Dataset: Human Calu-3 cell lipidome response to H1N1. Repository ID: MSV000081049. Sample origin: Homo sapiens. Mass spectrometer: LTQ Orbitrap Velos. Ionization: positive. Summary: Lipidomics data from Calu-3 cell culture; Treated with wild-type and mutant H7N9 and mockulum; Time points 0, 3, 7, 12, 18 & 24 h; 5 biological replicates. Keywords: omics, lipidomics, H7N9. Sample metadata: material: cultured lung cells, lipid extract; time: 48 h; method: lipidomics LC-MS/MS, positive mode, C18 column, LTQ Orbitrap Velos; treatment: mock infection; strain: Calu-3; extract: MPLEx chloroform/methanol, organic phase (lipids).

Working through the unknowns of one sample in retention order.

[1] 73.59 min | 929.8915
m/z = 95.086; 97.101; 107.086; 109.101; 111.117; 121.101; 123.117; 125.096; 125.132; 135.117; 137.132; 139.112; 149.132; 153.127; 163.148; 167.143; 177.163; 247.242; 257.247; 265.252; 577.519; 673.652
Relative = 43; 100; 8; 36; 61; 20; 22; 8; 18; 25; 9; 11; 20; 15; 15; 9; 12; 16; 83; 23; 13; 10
Ion C61H117O5+, likely [M+H]+ of C61H116O5; structure open. Confidence 0.81.

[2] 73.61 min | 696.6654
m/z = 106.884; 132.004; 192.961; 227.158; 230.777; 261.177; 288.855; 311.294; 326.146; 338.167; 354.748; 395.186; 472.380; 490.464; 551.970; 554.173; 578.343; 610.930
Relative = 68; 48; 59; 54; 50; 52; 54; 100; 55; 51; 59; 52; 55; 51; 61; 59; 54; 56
Tentative composition C47H86NO2+.

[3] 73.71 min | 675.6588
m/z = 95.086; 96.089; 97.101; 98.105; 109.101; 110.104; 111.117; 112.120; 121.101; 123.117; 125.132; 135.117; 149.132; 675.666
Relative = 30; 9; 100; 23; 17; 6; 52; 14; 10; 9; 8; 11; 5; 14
Fragments with one fitting formula: 135.117 C10H15+, 111.117 C8H15+, 109.101 C8H13+, 97.101 C7H13+, 95.086 C7H11+. No formula scored well. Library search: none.

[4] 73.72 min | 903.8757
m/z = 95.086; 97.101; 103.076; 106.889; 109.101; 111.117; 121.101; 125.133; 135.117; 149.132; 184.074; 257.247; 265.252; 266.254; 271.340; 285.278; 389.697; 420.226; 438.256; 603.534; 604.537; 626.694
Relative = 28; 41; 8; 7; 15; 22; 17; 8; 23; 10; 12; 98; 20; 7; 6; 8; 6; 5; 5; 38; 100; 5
Main product ions: 257.247 C16H33O2+, 97.101 C7H13+. Tentative composition C59H115O5+. Confidence 0.64.

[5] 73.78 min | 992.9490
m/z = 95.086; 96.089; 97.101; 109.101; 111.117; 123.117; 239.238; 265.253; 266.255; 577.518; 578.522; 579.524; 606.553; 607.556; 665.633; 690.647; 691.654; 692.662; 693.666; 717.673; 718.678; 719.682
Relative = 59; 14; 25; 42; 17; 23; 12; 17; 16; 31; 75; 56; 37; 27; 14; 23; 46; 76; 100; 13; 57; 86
Fragments with one fitting formula: 123.117 C9H15+, 111.117 C8H15+, 109.101 C8H13+, 97.101 C7H13+, 95.086 C7H11+. No formula scored well. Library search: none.

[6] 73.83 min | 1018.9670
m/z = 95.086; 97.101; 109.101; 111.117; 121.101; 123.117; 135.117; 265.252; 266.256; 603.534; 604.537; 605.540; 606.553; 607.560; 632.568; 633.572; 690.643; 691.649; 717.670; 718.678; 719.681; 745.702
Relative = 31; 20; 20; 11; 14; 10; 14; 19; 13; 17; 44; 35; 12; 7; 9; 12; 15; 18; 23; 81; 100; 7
Tentative composition C65H126NO6+. Likely class: Glycerolipids. What was isolated is the M+2 isotope of that ion. Confidence 0.90.

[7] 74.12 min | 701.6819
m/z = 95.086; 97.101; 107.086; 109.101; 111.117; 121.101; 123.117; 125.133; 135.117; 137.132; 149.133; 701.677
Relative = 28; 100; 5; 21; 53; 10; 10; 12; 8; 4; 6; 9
Fragments with one fitting formula: 125.133 C9H17+, 111.117 C8H15+, 109.101 C8H13+, 97.101 C7H13+, 95.086 C7H11+. Formula candidates: C47H89O3+ 0.86. The first would be C47H88O3 as [M+H]+. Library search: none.

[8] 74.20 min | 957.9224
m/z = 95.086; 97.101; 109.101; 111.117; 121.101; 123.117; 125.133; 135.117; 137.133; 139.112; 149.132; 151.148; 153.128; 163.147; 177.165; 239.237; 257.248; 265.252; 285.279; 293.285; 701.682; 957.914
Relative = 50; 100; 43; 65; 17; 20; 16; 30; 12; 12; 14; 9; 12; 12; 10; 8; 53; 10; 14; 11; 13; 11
Tentative composition C63H121O5+.

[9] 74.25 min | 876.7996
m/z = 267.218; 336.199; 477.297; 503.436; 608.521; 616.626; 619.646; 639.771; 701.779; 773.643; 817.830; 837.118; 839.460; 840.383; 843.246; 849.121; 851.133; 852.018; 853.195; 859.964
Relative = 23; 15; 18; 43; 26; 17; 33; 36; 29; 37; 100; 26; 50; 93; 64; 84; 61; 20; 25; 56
The ion is C55H106NO6+. A better scan would help confirm this.

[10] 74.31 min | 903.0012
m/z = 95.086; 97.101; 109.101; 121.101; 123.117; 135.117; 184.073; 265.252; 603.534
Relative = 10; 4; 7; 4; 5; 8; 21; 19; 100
Fragments with one fitting formula: 135.117 C10H15+, 109.101 C8H13+, 95.086 C7H11+. No formula scored well. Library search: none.

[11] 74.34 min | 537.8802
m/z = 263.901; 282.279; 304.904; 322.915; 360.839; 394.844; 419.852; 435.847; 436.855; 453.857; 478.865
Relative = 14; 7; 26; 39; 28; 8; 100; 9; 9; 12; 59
Reads as inorganic or metal-containing ion. Confidence 0.80.

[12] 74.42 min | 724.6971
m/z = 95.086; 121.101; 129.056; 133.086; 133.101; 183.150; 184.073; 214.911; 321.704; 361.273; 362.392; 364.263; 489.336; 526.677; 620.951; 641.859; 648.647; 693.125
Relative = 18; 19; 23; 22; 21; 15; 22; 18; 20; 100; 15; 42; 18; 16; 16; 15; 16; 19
Tentative composition C49H90NO2+. A better scan would help confirm this.

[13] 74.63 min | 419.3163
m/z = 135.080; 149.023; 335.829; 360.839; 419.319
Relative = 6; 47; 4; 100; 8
Assigned ions: 149.023 C8H5O3+, 135.080 C9H11O+. Ion C26H43O4+, likely [M+H]+ of C26H42O4; structure open. Much of the strong signal is not assigned to this ion.

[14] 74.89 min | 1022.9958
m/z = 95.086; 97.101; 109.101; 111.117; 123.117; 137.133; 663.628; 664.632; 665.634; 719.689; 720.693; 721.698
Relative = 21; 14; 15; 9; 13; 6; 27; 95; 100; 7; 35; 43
The ion is C65H130NO6+. Likely class: Glycerolipids. What was isolated is the M+2 isotope of that ion. Confidence 0.96.

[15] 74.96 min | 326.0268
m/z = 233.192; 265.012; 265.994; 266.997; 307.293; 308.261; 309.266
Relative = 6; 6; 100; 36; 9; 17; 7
Reads as inorganic or metal-containing ion. A better scan would help confirm this. Confidence 0.78.

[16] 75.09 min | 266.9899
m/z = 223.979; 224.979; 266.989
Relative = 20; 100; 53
Reads as inorganic or metal-containing ion. Confidence 0.80.

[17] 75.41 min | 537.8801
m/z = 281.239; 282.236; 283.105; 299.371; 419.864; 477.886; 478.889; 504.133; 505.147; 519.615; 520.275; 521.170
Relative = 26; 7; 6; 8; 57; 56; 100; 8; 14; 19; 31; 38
Reads as inorganic or metal-containing ion. A better scan would help confirm this. Confidence 0.78.

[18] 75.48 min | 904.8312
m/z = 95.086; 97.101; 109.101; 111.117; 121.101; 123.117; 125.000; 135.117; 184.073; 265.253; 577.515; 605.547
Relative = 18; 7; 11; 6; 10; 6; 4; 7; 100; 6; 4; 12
Fragments with one fitting formula: 135.117 C10H15+, 121.101 C9H13+, 109.101 C8H13+, 97.101 C7H13+, 95.086 C7H11+. No formula scored well. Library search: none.

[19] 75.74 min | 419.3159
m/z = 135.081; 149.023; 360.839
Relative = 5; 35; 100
Peaks explained: 149.023 C8H5O3+, 135.081 C9H11O+. Ion C26H43O4+, likely [M+H]+ of C26H42O4; structure open. Much of the strong signal is not assigned to this ion.

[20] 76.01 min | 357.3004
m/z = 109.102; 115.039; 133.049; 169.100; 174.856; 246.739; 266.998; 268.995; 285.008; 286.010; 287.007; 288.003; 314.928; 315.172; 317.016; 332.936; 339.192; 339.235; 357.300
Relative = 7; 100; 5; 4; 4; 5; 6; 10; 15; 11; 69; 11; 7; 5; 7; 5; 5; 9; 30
Fragment formulas: 115.039 C5H7O3+, 109.102 C8H13+. Ion C21H41O4+, likely [M+H]+ of C21H40O4; structure open.

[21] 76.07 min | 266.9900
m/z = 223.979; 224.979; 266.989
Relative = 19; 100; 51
Reads as inorganic or metal-containing ion. Confidence 0.80.

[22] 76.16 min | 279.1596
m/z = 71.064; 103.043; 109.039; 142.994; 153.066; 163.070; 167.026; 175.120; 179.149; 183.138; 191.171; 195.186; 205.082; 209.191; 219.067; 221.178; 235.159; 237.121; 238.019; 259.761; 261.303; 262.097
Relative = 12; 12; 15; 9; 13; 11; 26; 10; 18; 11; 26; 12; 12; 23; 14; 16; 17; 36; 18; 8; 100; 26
The ion is C16H23O4+. A better scan would help confirm this.
